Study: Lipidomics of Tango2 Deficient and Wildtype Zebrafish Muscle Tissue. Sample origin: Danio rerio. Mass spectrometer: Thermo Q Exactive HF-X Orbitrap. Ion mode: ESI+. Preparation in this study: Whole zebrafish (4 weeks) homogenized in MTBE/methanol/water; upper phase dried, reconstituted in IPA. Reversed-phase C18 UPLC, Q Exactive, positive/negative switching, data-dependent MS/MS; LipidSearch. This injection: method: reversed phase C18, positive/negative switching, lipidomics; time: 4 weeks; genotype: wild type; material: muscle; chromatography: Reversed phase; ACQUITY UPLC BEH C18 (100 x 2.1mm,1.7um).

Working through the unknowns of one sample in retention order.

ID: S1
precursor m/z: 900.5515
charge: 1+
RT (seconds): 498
67.0549 = 2 | 71.0736 = 3 |
79.0548 = 3 | 81.0705 = 2 |
86.0970 = 30 [C5H12N+] | 91.0550 = 4 [C7H7+] |
93.0705 = 3 | 95.0860 = 2 |
105.0709 = 2 | 117.0704 = 2 |
119.0859 = 3 | 131.0860 = 2 |
146.9819 = 45 [C2H5NaO4P+] | 184.0740 = 5 |
513.2381 = 5 | 695.5047 = 7 |
702.2155 = 2 | 717.4859 = 100 |
841.4786 = 8 [C49H71NaO8P+ (loss of C3H9N)]
END
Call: Likely the lipid PC 44:12 (C52H80NO8P, [M+Na]+). Confidence 0.75.

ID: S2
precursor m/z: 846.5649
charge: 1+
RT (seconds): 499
86.0971 = 7 [C5H12N+] | 125.0003 = 3 |
184.0737 = 100 [C5H15NO4P+]
END
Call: Tentatively the lipid PC 40:7;O2 (C48H82NO10P, [M+H-H2O]+). Confidence 0.66.

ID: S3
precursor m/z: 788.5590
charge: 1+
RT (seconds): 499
86.0971 = 8 [C5H12N+] | 125.0000 = 3 |
146.9822 = 4 [C2H5NaO4P+] | 184.0736 = 100 |
605.4548 = 4
END
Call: Tentative composition C44H80NNaO7P+. Likely class: Glycerophospholipids. This scan alone may not settle the call. Confidence 0.86.

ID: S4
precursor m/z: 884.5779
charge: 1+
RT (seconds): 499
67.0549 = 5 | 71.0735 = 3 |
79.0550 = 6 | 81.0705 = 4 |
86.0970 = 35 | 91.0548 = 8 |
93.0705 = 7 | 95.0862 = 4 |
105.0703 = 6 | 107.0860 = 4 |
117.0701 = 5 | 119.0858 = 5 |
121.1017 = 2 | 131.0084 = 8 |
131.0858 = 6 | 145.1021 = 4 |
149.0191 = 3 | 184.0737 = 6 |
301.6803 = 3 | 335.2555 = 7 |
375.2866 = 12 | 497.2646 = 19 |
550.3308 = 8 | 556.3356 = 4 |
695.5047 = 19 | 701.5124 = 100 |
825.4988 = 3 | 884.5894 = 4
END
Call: Low-mass fragments fit 131.0858 C10H11+, 105.0703 C8H9+, 93.0705 C7H9+, 91.0548 C7H7+, 86.0970 C5H12N+, 79.0550 C6H7+, 67.0549 C5H7+. No confident formula. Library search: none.

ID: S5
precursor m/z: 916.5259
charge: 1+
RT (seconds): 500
71.0500 = 3 | 71.0735 = 11 |
79.0548 = 3 | 81.0701 = 3 |
86.0971 = 100 [C5H12N+] | 91.0548 = 4 |
93.0704 = 4 [C7H9+] | 95.0861 = 4 [C7H11+] |
105.0705 = 3 | 129.0003 = 3 |
162.9559 = 97 [C2H5KO4P+] | 184.0740 = 4 |
254.1586 = 3 | 362.2604 = 3 |
520.3998 = 3 | 597.1464 = 3 |
695.4984 = 8 | 702.6349 = 6 |
733.5208 = 27 | 802.0408 = 3 |
857.4539 = 31 [C49H71KO8P+ (loss of C3H9N)]
END
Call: Likely the lipid PC 44:12 (C52H80NO8P, [M+K]+). Another ion of the same compound would help confirm this. Confidence 0.70.

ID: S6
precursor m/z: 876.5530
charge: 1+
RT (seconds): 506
60.9244 = 2 | 67.0550 = 4 |
71.0736 = 3 | 79.0549 = 3 |
81.0704 = 2 | 86.0971 = 33 [C5H12N+] |
91.0549 = 5 [C7H7+] | 93.0704 = 3 |
95.0862 = 3 | 105.0703 = 3 |
119.0861 = 2 | 131.0858 = 3 |
146.9819 = 58 [C2H5NaO4P+] | 184.0736 = 8 |
489.2392 = 2 | 513.2386 = 3 |
671.5057 = 10 | 693.4861 = 100 |
694.4844 = 4 | 817.4790 = 11 [C47H71NaO8P+ (loss of C3H9N)] |
876.5469 = 3 [C50H80NNaO8P+ (precursor)]
END
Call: Likely the lipid PC 42:10 (C50H80NO8P, [M+Na]+). Confidence 0.80.

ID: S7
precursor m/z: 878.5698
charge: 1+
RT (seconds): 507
86.0971 = 9 [C5H12N+] | 125.0003 = 4 [C2H6O4P+] |
184.0737 = 100 [C5H15NO4P+]
END
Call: Likely the lipid PC 44:12 (C52H80NO8P, [M+H]+). Confidence 0.87.

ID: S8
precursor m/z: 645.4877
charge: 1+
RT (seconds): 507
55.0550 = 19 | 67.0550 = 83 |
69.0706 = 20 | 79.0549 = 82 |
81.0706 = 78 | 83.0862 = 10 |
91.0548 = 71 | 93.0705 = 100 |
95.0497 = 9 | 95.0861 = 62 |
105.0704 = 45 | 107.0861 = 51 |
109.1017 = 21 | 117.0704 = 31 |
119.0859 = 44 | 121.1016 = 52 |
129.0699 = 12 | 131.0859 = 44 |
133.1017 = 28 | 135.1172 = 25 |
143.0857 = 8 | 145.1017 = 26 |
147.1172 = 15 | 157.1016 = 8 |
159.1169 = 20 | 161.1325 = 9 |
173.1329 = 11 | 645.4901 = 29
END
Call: Ranked ion formulas (unconfirmed): C43H65O4+, score 0.74. The first would be C43H64O4 as [M+H]+. Under C43H65O4+: assigned ions: 173.1329 C13H17+, 161.1325 C12H17+, 159.1169 C12H15+, 157.1016 C12H13+, 147.1172 C11H15+, 145.1017 C11H13+, 143.0857 C11H11+, 135.1172 C10H15+, 133.1017 C10H13+, 131.0859 C10H11+, 129.0699 C10H9+, 121.1016 C9H13+, 119.0859 C9H11+, 117.0704 C9H9+, 109.1017 C8H13+, 107.0861 C8H11+, 105.0704 C8H9+, 95.0861 C7H11+, 95.0497 C6H7O+, 93.0705 C7H9+, 91.0548 C7H7+, 83.0862 C6H11+, 81.0706 C6H9+, 79.0549 C6H7+, 69.0706 C5H9+, 67.0550 C5H7+, 55.0550 C4H7+. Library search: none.

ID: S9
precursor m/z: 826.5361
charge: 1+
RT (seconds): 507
60.9260 = 4 | 60.9291 = 2 |
67.0549 = 5 [C5H7+] | 71.0736 = 4 |
79.0547 = 2 | 81.0705 = 5 [C6H9+] |
86.0971 = 39 [C5H12N+] | 91.0549 = 3 |
93.0706 = 4 [C7H9+] | 95.0860 = 5 [C7H11+] |
105.0703 = 3 | 107.0861 = 3 |
109.1013 = 2 | 119.0860 = 3 |
121.1017 = 3 | 133.1016 = 2 |
146.9820 = 80 [C2H5NaO4P+] | 184.0735 = 24 |
337.2739 = 3 | 465.2332 = 2 |
487.2195 = 2 | 621.4855 = 9 |
643.4709 = 100 | 767.4660 = 13 [C43H69NaO8P+ (loss of C3H9N)] |
826.5353 = 4 [C46H78NNaO8P+ (precursor)]
END
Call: C46H78NNaO8P+; most likely C46H78NO8P as [M+Na]+. No structure assigned. Likely class: Glycerophospholipids. Confidence 0.81.

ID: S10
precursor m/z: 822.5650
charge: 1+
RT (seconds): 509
86.0971 = 7 [C5H12N+] | 124.9999 = 2 |
184.0737 = 100 [C5H15NO4P+]
END
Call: C46H81NO9P+; most likely C46H80NO9P as [M+H]+. No structure assigned. Likely class: Glycerophospholipids. Confidence 0.90.

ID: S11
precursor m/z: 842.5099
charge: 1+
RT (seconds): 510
60.0816 = 2 | 60.9261 = 3 |
71.0736 = 3 | 86.0971 = 37 [C5H12N+] |
125.0003 = 3 | 146.9818 = 3 |
162.9559 = 48 [C2H5KO4P+] | 184.0736 = 100 |
301.6819 = 5 | 621.4830 = 3 |
659.4418 = 4 | 718.4842 = 3 |
783.4356 = 15
END
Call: Likely the lipid PC 38:7 (C46H78NO8P, [M+K]+). Another ion of the same compound would help confirm this. Confidence 0.88.

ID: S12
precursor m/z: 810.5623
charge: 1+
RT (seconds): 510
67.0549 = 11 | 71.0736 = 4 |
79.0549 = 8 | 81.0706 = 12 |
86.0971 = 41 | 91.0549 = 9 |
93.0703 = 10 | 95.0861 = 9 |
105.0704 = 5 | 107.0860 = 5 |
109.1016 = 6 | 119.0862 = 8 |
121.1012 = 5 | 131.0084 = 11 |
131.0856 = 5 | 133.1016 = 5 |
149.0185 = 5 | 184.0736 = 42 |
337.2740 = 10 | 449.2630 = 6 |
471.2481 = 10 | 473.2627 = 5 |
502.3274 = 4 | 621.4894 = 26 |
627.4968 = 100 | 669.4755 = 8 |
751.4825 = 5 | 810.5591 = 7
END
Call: Low-mass fragments fit 119.0862 C9H11+, 109.1016 C8H13+, 105.0704 C8H9+, 95.0861 C7H11+, 93.0703 C7H9+, 91.0549 C7H7+, 86.0971 C5H12N+, 81.0706 C6H9+, 79.0549 C6H7+, 67.0549 C5H7+. No confident formula. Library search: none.

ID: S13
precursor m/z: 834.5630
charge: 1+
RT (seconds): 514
86.0971 = 7 [C5H12N+] | 125.0003 = 3 |
184.0736 = 100 [C5H15NO4P+]
END
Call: Tentative composition C47H81NO9P+. Confidence 0.68.

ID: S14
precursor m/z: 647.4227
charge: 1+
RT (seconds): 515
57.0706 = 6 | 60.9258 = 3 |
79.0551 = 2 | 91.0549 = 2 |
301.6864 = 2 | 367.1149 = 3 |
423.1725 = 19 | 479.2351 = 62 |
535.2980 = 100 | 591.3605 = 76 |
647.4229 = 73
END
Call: Losses from the precursor: C4H8 to 591.3605. Ranked ion formulas (unconfirmed): C30H63O14+, score 0.86; C43H55N2O3+, score 0.12. The first would be C30H62O14 as [M+H]+. Under C30H63O14+: assigned ions: 591.3605 C26H55O14+, 535.2980 C22H47O14+, 479.2351 C18H39O14+, 423.1725 C14H31O14+, 57.0706 C4H9+. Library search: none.

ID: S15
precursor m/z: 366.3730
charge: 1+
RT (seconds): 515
55.0551 = 12 [C4H7+] | 57.0706 = 42 [C4H9+] |
69.0706 = 41 [C5H9+] | 71.0863 = 30 [C5H11+] |
81.0705 = 25 [C6H9+] | 83.0862 = 53 [C6H11+] |
85.1019 = 19 [C6H13+] | 95.0861 = 32 [C7H11+] |
97.0652 = 9 [C6H9O+] | 97.1017 = 57 [C7H13+] |
100.0763 = 19 [C5H10NO+] | 109.1018 = 23 [C8H13+] |
111.0809 = 12 [C7H11O+] | 111.1174 = 28 [C8H15+] |
114.0919 = 20 [C6H12NO+] | 121.1018 = 17 [C9H13+] |
123.1173 = 13 [C9H15+] | 125.0963 = 10 [C8H13O+] |
125.1328 = 12 [C9H17+] | 128.1074 = 14 [C7H14NO+] |
135.1171 = 23 [C10H15+] | 139.1118 = 9 [C9H15O+] |
142.1231 = 12 [C8H16NO+] | 149.1330 = 19 [C11H17+] |
163.1487 = 10 [C12H19+] | 331.3368 = 29 [C24H43+ (loss of H2O + NH3)] |
349.3468 = 31 [C24H45O+ (loss of NH3)] | 366.3736 = 100 [C24H48NO+ (precursor)]
END
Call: C24H48NO+; most likely C24H47NO as [M+H]+. No structure assigned. Likely class: Fatty Acyls. Confidence 0.95.
